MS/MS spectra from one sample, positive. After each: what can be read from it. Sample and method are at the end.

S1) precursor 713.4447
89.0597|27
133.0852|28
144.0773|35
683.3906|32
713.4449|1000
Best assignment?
Ion formula C36H66NaO12+; adduct and structure open. This ion alone may not settle the call. It comes off at 6.8 min.

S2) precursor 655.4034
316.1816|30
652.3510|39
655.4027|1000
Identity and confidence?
Ion formula C33H60NaO11+; adduct and structure open. This ion alone may not settle the call. It comes off at 6.4 min.

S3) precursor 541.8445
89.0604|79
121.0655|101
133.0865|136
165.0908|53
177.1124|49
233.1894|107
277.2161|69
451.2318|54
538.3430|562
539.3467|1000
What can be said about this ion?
Low-mass fragments fit 133.0865 C6H13O3+, 121.0655 C8H9O+, 89.0604 C4H9O2+. Formula: undetermined. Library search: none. It comes off at 6.6 min.

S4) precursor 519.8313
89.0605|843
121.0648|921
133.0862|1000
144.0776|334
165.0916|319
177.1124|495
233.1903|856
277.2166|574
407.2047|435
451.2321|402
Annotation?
Low-mass fragments fit 133.0862 C6H13O3+, 89.0605 C4H9O2+. Commonly read as 133.0862 (polyethylene glycol unit), 89.0605 (polyethylene glycol unit), though other structures fit. Formula: undetermined. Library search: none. It comes off at 6.6 min.

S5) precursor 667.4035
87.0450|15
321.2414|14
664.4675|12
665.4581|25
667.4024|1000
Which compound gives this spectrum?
Ion formula C34H60NaO11+; adduct and structure open. This ion alone may not settle the call. It comes off at 7.1 min.

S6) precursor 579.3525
87.0433|19 <C4H7O2+>
213.0758|18 <C10H13O5+>
233.1885|13 <C14H26NaO+>
579.3499|1000 <C30H52NaO9+ precursor>
Which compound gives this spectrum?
C30H52NaO9+; most likely C30H52O9 as [M+Na]+. No structure assigned. This ion alone may not settle the call. It comes off at 7.2 min.

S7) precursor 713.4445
133.0863|7 <C6H13O3+>
710.4944|6
713.4454|1000 <C36H66NaO12+ precursor>
Identity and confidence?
[M+Na]+ of C36H66O12; best candidate, uncertain: Octoxynol-11, CC(C)(C)CC(C)(C)c1ccc(OCCOCCOCCOCCOCCOCCOCCOCCOCCOCCOCCO)cc1. A better scan would help confirm this. It comes off at 6.6 min.
Structure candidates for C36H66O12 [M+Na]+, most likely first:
  Octoxynol-11, CC(C)(C)CC(C)(C)c1ccc(OCCOCCOCCOCCOCCOCCOCCOCCOCCOCCOCCO)cc1 (51%)
  CCCCCCCCc1ccc(OCCOCCOCCOCCOCCOCCOCCOCCOCCOCCOCCO)cc1 (3%)
  other (46%)

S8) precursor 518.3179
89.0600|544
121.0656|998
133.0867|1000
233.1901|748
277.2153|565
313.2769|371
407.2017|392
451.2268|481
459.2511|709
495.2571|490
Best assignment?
Low-mass fragments fit 133.0867 C6H13O3+, 121.0656 C8H9O+, 89.0600 C4H9O2+. Commonly read as 133.0867 (polyethylene glycol unit), 89.0600 (polyethylene glycol unit), though other structures fit. Formula: undetermined. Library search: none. It comes off at 6.5 min.

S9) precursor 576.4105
89.0601|389 <C4H9O2+>
121.0650|396 <C8H9O+>
133.0862|827 <C6H13O3+>
165.0912|435 <C10H13O2+>
177.1126|319 <C8H17O4+>
233.1907|833 <C16H25O+>
277.2164|1000 <C18H29O2+>
278.2197|228
447.2585|227 <C22H39O9+ (loss of C8H19N)>
559.3833|292 <C30H55O9+ (loss of NH3)>
Which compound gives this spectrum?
[M+NH4]+ of C30H54O9; best candidate, uncertain: Anapoe-X-114, CC(C)(C)CC(C)(C)c1ccc(OCCOCCOCCOCCOCCOCCOCCOCCO)cc1. Class: Benzene and substituted derivatives. It comes off at 6.7 min.
Structure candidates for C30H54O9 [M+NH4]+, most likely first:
  Anapoe-X-114, CC(C)(C)CC(C)(C)c1ccc(OCCOCCOCCOCCOCCOCCOCCOCCO)cc1 (59%)
  other (41%)

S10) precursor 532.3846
89.0600|426
121.0650|509 <C8H9O+>
133.0862|761
147.0809|269 <C10H11O+>
165.0913|583 <C10H13O2+>
177.1131|318
233.1903|1000 <C16H25O+ (*CCOc1ccc(C(C)(C)CC(C)(C)C)cc1)>
277.2168|926 <C18H29O2+ (*CCOCCOc1ccc(C(C)(C)CC(C)(C)C)cc1)>
403.2325|413 <C20H35O8+ (*c1ccc(OCCOCCOCCOCCOCCOCCOCCO)cc1)>
515.3583|257 <C28H51O8+ (loss of NH3)>
Best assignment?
[M+NH4]+ of C28H50O8, probably CC(C)(C)CC(C)(C)c1ccc(OCCOCCOCCOCCOCCOCCOCCO)cc1. Class: Benzene and substituted derivatives. It comes off at 6.7 min.
Structure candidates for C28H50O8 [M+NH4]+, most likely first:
  CC(C)(C)CC(C)(C)c1ccc(OCCOCCOCCOCCOCCOCCOCCO)cc1 (76%)
  other (24%)

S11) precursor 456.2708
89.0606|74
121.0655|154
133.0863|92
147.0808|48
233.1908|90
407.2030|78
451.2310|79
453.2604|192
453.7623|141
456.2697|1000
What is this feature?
Low-mass fragments fit 133.0863 C6H13O3+, 121.0655 C8H9O+, 89.0606 C4H9O2+. Commonly read as 133.0863 (polyethylene glycol unit), 89.0606 (polyethylene glycol unit), though other structures fit. Formula: undetermined. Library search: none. It comes off at 6.6 min.

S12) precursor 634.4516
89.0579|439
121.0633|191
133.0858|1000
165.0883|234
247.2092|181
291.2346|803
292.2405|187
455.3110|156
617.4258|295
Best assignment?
Ion formula C33H64NO10+; adduct and structure open. A better scan would help confirm this. It comes off at 6.9 min.

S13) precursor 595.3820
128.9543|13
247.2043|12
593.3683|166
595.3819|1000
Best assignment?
Ion formula probably C31H56NaO9+. This ion alone may not settle the call. It comes off at 6.9 min.

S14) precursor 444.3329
89.0606|313
90.0614|214
121.0646|968 <C8H9O+>
133.0864|420
165.0909|1000 <C10H13O2+>
177.1137|532
209.1179|376 <C12H17O3+>
233.1954|383
277.2179|211
315.1787|607
Best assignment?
[M+NH4]+ of C24H42O6; best candidate, uncertain: CC(C)(C)CC(C)(C)c1ccc(OCCOCCOCCOCCOCCO)cc1. Class: Benzene and substituted derivatives. It comes off at 6.8 min.
Structure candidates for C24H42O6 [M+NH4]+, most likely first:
  CC(C)(C)CC(C)(C)c1ccc(OCCOCCOCCOCCOCCO)cc1 (68%)
  CCCCCC(C)(C)c1ccc(OCCOCCOCCOCCOCCO)cc1 (4%)
  other (28%)

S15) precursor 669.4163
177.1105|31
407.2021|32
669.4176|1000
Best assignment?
Ion formula C34H62NaO11+; adduct and structure open. This ion alone may not settle the call. It comes off at 6.8 min.

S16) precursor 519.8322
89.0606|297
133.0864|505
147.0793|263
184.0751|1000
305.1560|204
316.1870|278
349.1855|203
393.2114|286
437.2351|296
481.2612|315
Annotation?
Low-mass fragments fit 133.0864 C6H13O3+, 89.0606 C4H9O2+. Commonly read as 133.0864 (polyethylene glycol unit), 89.0606 (polyethylene glycol unit), though other structures fit. Formula: undetermined. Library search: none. It comes off at 6.2 min.

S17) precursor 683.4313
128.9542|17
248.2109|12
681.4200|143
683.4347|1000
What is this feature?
Ion formula probably C35H64NaO11+. This ion alone may not settle the call. It comes off at 6.9 min.

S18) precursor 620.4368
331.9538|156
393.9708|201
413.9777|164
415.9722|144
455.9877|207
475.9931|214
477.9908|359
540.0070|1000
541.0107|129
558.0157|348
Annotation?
Ion formula C32H62NO10+; adduct and structure open. A better scan would help confirm this. Much of the strong signal is not assigned to this ion. It comes off at 6.8 min.

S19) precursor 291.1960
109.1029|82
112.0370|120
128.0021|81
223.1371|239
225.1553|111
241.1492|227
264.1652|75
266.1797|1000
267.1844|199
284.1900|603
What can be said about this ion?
Formula: undetermined. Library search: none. It comes off at 6.3 min.

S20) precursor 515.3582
89.0603|386
121.0651|628 <C8H9O+>
133.0864|466
147.0809|296 <C10H11O+>
165.0914|422 <C10H13O2+>
177.1138|129
233.1907|1000 <C16H25O+>
234.1942|193
277.2167|629 <C18H29O2+>
278.2204|146
Annotation?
[M+H]+ of C28H50O8; best candidate, uncertain: CC(C)(C)CC(C)(C)c1ccc(OCCOCCOCCOCCOCCOCCOCCO)cc1. Class: Benzene and substituted derivatives. It comes off at 6.6 min.
Structure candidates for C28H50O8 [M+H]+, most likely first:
  CC(C)(C)CC(C)(C)c1ccc(OCCOCCOCCOCCOCCOCCOCCO)cc1 (65%)
  CCCCCCCCc1ccc(OCCOCCOCCOCCOCCOCCOCCO)cc1 (3%)
  other (32%)

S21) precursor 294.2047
95.0872|43
112.0375|422 <C3H7NNaO2+ (loss of C12H22O)>
113.0417|40
128.0031|41
223.1392|60
224.1430|63
266.1791|142
267.1804|84
284.1893|62
294.2049|1000 <C15H29NNaO3+ precursor>
Identity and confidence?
Likely N-Dodecanoyl-N-methylglycine, CCCCCCCCCCCC(=O)N(C)CC(=O)O or a close isomer (C15H29NO3, [M+Na]+). Class: Carboxylic acids and derivatives. It comes off at 6.3 min.
Structure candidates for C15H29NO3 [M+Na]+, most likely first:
  N-Dodecanoyl-N-methylglycine, CCCCCCCCCCCC(=O)N(C)CC(=O)O (84%)
  other (16%)

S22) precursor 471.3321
89.0601|382
121.0651|970 <C8H9O+>
133.0862|401
147.0807|358 <C10H11O+>
149.0961|107 <C10H13O+>
165.0914|561 <C10H13O2+>
209.1176|156 <C12H17O3+>
233.1905|1000 <C16H25O+>
234.1941|190
277.2168|500 <C18H29O2+ (loss of C8H18O5)>
Best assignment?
[M+H]+ of C26H46O7; best candidate, uncertain: CC(C)(C)CC(C)(C)c1ccc(OCCOCCOCCOCCOCCOCCO)cc1. Class: Benzene and substituted derivatives. It comes off at 6.6 min.
Structure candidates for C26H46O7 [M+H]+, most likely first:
  CC(C)(C)CC(C)(C)c1ccc(OCCOCCOCCOCCOCCOCCO)cc1 (64%)
  other (36%)

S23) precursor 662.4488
87.0445|1000 <C4H7O2+>
121.0643|244 <C8H9O+>
133.0872|360 <C6H13O3+>
165.0921|434 <C10H13O2+>
209.1184|180 <C12H17O3+>
219.1220|188
233.1934|386
234.1944|282
277.2156|992 <C18H29O2+>
662.4511|802 <C34H64NO11+ precursor>
Which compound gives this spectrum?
[M+NH4]+ of C34H60O11; a weak lead is CCCCCCCCc1ccc(OCCOCCOCCOCCOCCOCCOCCOCCOCCOC(C)=O)cc1 or something close to it. It comes off at 7.1 min.
Structure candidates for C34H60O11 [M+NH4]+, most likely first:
  CCCCCCCCc1ccc(OCCOCCOCCOCCOCCOCCOCCOCCOCCOC(C)=O)cc1 (22%)
  CC(=O)OCCOCCOCCOCCOCCOCCOCCOCCOCCOc1ccc(C(C)(C)CC(C)(C)C)cc1 (in silico) (6%)
  other (72%)

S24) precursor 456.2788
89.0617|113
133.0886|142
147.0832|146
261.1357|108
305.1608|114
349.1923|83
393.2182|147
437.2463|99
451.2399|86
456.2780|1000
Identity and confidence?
Formula: undetermined. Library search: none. It comes off at 6.2 min.

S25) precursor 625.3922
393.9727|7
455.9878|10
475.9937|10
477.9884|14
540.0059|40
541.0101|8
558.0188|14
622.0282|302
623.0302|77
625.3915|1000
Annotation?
Ion formula C32H58NaO10+; adduct and structure open. This ion alone may not settle the call. It comes off at 6.7 min.

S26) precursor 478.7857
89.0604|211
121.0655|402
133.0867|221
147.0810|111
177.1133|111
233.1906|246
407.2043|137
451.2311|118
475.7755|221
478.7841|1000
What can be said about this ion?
Low-mass fragments fit 133.0867 C6H13O3+, 121.0655 C8H9O+, 89.0604 C4H9O2+. Commonly read as 133.0867 (polyethylene glycol unit), 89.0604 (polyethylene glycol unit), though other structures fit. Formula: undetermined. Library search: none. It comes off at 6.6 min.

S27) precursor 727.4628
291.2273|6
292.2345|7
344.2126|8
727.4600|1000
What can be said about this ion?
Ion formula probably C37H68NaO12+. This ion alone may not settle the call. It comes off at 7.0 min.

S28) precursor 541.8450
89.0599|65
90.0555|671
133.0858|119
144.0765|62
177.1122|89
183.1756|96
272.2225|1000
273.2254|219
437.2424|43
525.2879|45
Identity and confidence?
Low-mass fragments fit 144.0765 C5H10N3O2+, 90.0555 C3H8NO2+, 89.0599 C4H9O2+. Formula: undetermined. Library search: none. It comes off at 6.2 min.

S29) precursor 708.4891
89.0602|386 <C4H9O2+>
121.0651|176 <C8H9O+>
133.0863|906 <C6H13O3+>
165.0913|267 <C10H13O2+>
177.1126|442 <C8H17O4+>
233.1908|670 <C16H25O+>
277.2170|1000 <C18H29O2+>
278.2206|213
691.4624|338 <C36H67O12+ (loss of NH3)>
708.4885|553 <C36H70NO12+ precursor>
What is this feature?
C36H70NO12+; most likely C36H66O12 as [M+NH4]+. No structure assigned. It comes off at 6.6 min.
Structure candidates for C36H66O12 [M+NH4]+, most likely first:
  Octoxynol-11, CC(C)(C)CC(C)(C)c1ccc(OCCOCCOCCOCCOCCOCCOCCOCCOCCOCCOCCO)cc1 (44%)
  CCCCCCCCc1ccc(OCCOCCOCCOCCOCCOCCOCCOCCOCCOCCOCCO)cc1 (20%)
  other (36%)

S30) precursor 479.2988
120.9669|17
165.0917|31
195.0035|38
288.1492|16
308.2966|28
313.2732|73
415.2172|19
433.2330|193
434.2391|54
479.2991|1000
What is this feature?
Ion formula C25H44NaO7+; adduct and structure open. This ion alone may not settle the call. It comes off at 6.4 min.

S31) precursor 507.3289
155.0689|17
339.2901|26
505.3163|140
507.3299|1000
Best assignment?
Ion formula probably C27H48NaO7+. This ion alone may not settle the call. It comes off at 6.9 min.

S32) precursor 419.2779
137.0609|428 <C8H9O2+>
138.0640|32
165.0906|61 <C10H13O2+>
177.0933|36
203.1030|37
207.1048|53
293.1351|33
419.2778|1000 <C23H40NaO5+ precursor>
Best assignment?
Ion formula probably C23H40NaO5+. A better scan would help confirm this. It comes off at 7.1 min.

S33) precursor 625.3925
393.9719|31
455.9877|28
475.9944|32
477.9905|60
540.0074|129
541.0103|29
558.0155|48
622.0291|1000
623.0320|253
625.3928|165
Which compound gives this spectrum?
Ion formula probably C34H57O10+. This spectrum alone may not be enough to confirm it. Much of the strong signal is not assigned to this ion. It comes off at 6.1 min.

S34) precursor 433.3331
147.1174|148 <C11H15+>
159.1155|77
161.1329|129 <C12H17+>
173.1334|136 <C13H17+>
255.2115|1000 <C19H27+ (loss of C8H18O4)>
256.2154|236
273.2217|876 <C19H29O+ (loss of C8H16O3)>
274.2249|182
415.3213|154 <C27H43O3+ (loss of H2O)>
433.3320|79 <C27H45O4+ precursor>
What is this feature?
[M+H]+ of C27H44O4; a weak lead is Barbourgenin, CC1C2C(CC3C4CCC5CC(O)CCC5(C)C4CCC32C)OC12CCC(CO)CO2 or something close to it. It comes off at 6.9 min.

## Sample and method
Sample origin: Homo sapiens
Acquired on: maXis
Preparation in this study: Feces extracted in 50% MeOH with sulfamethazine, diluted 10x, C18 reversed-phase UHPLC on a Bruker maXis Impact QTOF.
Study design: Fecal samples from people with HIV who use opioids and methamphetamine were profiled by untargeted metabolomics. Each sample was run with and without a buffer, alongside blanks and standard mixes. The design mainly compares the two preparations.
Run details: extract: 50% methanol; clinical group: HIV infection with opioid and methamphetamine addiction; method: C18 RP-UHPLC, Bruker maXis Impact; treatment: with buffer; material: feces
Title: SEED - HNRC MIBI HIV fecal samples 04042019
Keywords: CMI, SEED, HIV, fecal, Human
Accession: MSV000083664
